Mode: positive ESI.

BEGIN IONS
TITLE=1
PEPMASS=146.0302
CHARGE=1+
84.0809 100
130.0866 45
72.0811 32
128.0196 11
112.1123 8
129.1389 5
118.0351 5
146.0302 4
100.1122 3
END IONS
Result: Reads as magnesium adduct ion (MgC3H8NO4+). Confidence 0.67. Retention 0.2 min.

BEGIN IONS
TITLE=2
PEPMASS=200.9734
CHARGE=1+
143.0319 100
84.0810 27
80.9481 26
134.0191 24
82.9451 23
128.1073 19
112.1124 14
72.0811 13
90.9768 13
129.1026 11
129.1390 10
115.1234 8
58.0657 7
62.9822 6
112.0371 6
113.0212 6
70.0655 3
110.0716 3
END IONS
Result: Reads as iron adduct ion (FeC5H7NO4+). This scan alone may not settle the call. Confidence 0.85. Retention 0.2 min.

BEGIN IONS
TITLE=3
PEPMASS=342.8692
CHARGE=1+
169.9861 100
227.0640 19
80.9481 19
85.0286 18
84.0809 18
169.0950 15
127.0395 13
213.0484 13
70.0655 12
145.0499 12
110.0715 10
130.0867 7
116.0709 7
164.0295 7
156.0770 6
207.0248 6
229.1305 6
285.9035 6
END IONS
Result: Reads as inorganic or metal-containing ion. This scan alone may not settle the call. Confidence 0.69. Retention 0.2 min.

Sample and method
Sample origin: Mus musculus
Acquired on: Q Exactive
Study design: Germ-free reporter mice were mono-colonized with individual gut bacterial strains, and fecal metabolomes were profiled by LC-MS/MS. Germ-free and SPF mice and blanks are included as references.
Sample: treatment: mono-colonized with Bacteroides ovatus; material: feces
Title: Mono-Colonized GF Reporter Mice
Accession: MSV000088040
